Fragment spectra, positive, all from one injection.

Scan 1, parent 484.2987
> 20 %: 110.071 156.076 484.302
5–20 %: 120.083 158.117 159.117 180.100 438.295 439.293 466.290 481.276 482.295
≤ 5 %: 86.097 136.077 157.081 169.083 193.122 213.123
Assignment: Neutral losses: H2O to 466.290, CH2O2 to 438.295. Fragments with one fitting formula: 159.117 C12H15+, 86.097 C5H12N+. Retention time: 4.6 min.

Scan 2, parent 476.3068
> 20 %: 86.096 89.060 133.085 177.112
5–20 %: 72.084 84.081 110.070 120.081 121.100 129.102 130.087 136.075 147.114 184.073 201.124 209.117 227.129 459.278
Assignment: Ion formula probably C20H46NO11+. Estimated probability 0.76. Retention time: 3.8 min.
Annotated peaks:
459.278 C20H43O11+
209.117 C12H17O3+
177.112 C8H17O4+
133.085 C6H13O3+
121.100 C9H13+
89.060 C4H9O2+

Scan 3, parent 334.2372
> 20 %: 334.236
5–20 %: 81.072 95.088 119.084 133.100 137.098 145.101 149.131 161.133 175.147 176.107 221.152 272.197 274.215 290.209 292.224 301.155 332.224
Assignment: Ion C20H32NO3+, likely [M+H]+ of C20H31NO3; structure open. Estimated probability 0.82. Retention time: 4.8 min.
Chance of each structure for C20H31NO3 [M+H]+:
CC(=O)OC1CCC2C3CCC4CNC(=O)CC4(C)C3CCC12C (0.07)
CC(=O)OC1CCC2C3CCC4NC(=O)CCC4(C)C3CCC12C (0.05)
CC(=O)OC1CCC2C3CCC4CC(=NO)CC4(C)C3CCC12C (0.04)
none of these (0.84)
Annotated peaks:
334.236 C20H32NO3+ precursor
292.224 C18H30NO2+
290.209 C18H28NO2+
274.215 C18H28NO+
221.152 C14H21O2+
176.107 C11H14NO+
175.147 C13H19+
161.133 C12H17+
149.131 C11H17+
145.101 C11H13+
133.100 C10H13+

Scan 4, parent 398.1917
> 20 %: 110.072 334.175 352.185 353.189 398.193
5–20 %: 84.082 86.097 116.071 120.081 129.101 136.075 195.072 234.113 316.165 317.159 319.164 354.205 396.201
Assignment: Neutral losses: CH2O2 to 352.185, CH2O2 + H2O to 334.175. Candidate ion formulas, none certain: C18H28N3O7+, score 0.51. Top candidate: [M+H]+ of C18H27N3O7. Assuming C18H28N3O7+: assigned ions: 352.185 C17H26N3O5+, 334.175 C17H24N3O4+, 319.164 C17H23N2O4+, 317.159 C15H25O7+, 316.165 C17H22N3O3+, 234.113 C13H16NO3+, 136.075 C8H10NO+, 129.101 C6H13N2O+, 120.081 C8H10N+, 116.071 C5H10NO2+, 110.072 C5H8N3+, 86.097 C5H12N+. Retention time: 3.5 min.

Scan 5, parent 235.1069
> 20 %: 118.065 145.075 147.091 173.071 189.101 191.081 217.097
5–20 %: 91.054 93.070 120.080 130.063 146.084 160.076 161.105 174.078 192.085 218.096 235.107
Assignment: [M+H]+ of C12H14N2O3; best candidate, uncertain: 4-(2-hydroxyethyl)-6,7-dimethyl-1H-quinoxaline-2,3-dione, Cc1cc2[nH]c(=O)c(=O)n(CCO)c2cc1C. Estimated probability 0.58. Retention time: 4.0 min.
Chance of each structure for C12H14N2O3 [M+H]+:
4-(2-hydroxyethyl)-6,7-dimethyl-1H-quinoxaline-2,3-dione, Cc1cc2[nH]c(=O)c(=O)n(CCO)c2cc1C (0.58)
none of these (0.42)
Annotated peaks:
235.107 C12H15N2O3+ precursor
217.097 C12H13N2O2+
191.081 C10H11N2O2+
189.101 C11H13N2O+
173.071 C10H9N2O+
160.076 C10H10NO+
147.091 C9H11N2+
145.075 C9H9N2+
120.080 C8H10N+
118.065 C8H8N+
93.070 C7H9+
91.054 C7H7+

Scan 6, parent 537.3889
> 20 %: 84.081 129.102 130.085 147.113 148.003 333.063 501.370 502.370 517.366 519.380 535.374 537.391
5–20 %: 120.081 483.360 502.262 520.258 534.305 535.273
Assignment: Ion C30H53N2O6+, likely [M+H]+ of C30H52N2O6; structure open. Estimated probability 0.90. Retention time: 4.6 min.
Annotated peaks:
537.391 C30H53N2O6+ precursor
519.380 C30H51N2O5+
501.370 C30H49N2O4+
483.360 C30H47N2O3+
147.113 C6H15N2O2+
130.085 C6H12NO2+
129.102 C6H13N2O+
120.081 C8H10N+
84.081 C5H10N+

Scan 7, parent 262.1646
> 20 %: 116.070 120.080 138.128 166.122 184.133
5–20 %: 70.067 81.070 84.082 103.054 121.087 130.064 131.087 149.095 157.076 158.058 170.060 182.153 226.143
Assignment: Ion C12H24NO5+, likely [M+H]+ of C12H23NO5; structure open. Estimated probability 0.88. Retention time: 3.5 min.
Annotated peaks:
226.143 C12H20NO3+
184.133 C10H18NO2+
182.153 C11H20NO+
166.122 C10H16NO+
149.095 C10H13O+
138.128 C9H16N+
130.064 C9H8N+
121.087 C5H13O3+
120.080 C8H10N+
116.070 C5H10NO2+
103.054 C8H7+
81.070 C6H9+

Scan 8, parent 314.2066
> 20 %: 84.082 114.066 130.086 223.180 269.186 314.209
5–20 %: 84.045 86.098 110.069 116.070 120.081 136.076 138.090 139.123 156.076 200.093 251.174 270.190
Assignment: Ion C15H28N3O4+, likely [M+H]+ of C15H27N3O4; structure open. Estimated probability 0.73. Retention time: 3.3 min.
Annotated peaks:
314.209 C15H28N3O4+ precursor
269.186 C14H25N2O3+
251.174 C14H23N2O2+
223.180 C13H23N2O+
156.076 C6H10N3O2+
139.123 C8H15N2+
138.090 C8H12NO+
136.076 C8H10NO+
130.086 C6H12NO2+
120.081 C8H10N+
116.070 C5H10NO2+
114.066 C4H8N3O+
84.082 C5H10N+
84.045 C4H6NO+

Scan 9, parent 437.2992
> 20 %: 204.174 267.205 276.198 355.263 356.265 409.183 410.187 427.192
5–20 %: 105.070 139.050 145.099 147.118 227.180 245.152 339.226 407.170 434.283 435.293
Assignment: Fragments with one fitting formula: 105.070 C8H9+. Retention time: 5.8 min.

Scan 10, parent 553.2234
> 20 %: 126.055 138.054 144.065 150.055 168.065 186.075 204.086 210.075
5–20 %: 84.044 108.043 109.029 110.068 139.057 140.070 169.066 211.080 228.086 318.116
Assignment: Ion C22H37N2O14+, likely [M+H]+ of C22H36N2O14; structure open. Estimated probability 0.79. Retention time: 3.3 min.
Chance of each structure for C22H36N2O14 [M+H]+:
COC(=O)C(C)OC1C(NC(C)=O)C(O)OC(COC(C)=O)C1OC1OC(CO)C(O)C(O)C1NC(C)=O (in silico) (0.15)
none of these (0.85)
Annotated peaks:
318.116 C13H20NO8+
228.086 C10H14NO5+
210.075 C10H12NO4+
204.086 C8H14NO5+
186.075 C8H12NO4+
168.065 C8H10NO3+
150.055 C8H8NO2+
144.065 C6H10NO3+
140.070 C7H10NO2+
138.054 C7H8NO2+
126.055 C6H8NO2+
109.029 C6H5O2+
108.043 C6H6NO+
84.044 C4H6NO+

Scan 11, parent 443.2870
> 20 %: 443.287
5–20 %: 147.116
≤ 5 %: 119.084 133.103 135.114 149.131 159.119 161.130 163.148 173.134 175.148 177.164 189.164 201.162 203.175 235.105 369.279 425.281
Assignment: Fragments with one fitting formula: 163.148 C12H19+. Retention time: 6.2 min.

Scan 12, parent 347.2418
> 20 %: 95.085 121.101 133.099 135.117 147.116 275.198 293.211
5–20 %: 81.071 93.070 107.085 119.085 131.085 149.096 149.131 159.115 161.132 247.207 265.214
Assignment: Ion C18H35O6+, likely [M+H]+ of C18H34O6; structure open. Class: Fatty Acyls. Estimated probability 0.97. Retention time: 5.1 min.
Chance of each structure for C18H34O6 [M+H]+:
Phloionic acid, O=C(O)CCCCCCCC(O)C(O)CCCCCCCC(=O)O (0.30)
none of these (0.70)
Annotated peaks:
293.211 C18H29O3+
275.198 C18H27O2+
265.214 C17H29O2+
161.132 C12H17+
149.131 C11H17+
149.096 C10H13O+
147.116 C11H15+
135.117 C10H15+
133.099 C10H13+
131.085 C10H11+
121.101 C9H13+
119.085 C9H11+
107.085 C8H11+
95.085 C7H11+
93.070 C7H9+

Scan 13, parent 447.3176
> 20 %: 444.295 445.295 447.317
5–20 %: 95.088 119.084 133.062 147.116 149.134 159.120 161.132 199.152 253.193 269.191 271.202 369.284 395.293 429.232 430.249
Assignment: Fragments with one fitting formula: 161.132 C12H17+, 147.116 C11H15+. Retention time: 6.0 min.

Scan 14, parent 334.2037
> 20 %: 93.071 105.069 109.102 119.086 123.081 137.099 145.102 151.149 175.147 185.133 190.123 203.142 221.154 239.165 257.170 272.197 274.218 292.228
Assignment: Candidate ion formulas, none certain: C16H32NO4S+, score 0.62. Top candidate: [M+H]+ of C16H31NO4S. Assuming C16H32NO4S+: main product ions: 239.165 C14H23O3+, 221.154 C14H21O2+, 203.142 C14H19O+, 185.133 C14H17+, 175.147 C13H19+, 145.102 C11H13+, 123.081 C8H11O+, 119.086 C9H11+, 109.102 C8H13+, 105.069 C8H9+, 93.071 C7H9+. Retention time: 4.9 min.

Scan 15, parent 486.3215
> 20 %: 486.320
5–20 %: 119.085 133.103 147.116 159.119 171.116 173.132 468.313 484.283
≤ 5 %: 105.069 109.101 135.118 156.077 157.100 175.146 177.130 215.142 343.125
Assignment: Neutral losses: H2O to 468.313. Fragments with one fitting formula: 173.132 C13H17+, 157.100 C12H13+, 147.116 C11H15+, 119.085 C9H11+, 109.101 C8H13+. Retention time: 4.9 min.

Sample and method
Sample origin: Mus musculus
Acquired on: maXis
Preparation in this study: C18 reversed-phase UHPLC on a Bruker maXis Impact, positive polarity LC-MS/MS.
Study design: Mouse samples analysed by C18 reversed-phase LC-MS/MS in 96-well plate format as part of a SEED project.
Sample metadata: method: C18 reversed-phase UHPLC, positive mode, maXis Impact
Title: SEED - select analysis files
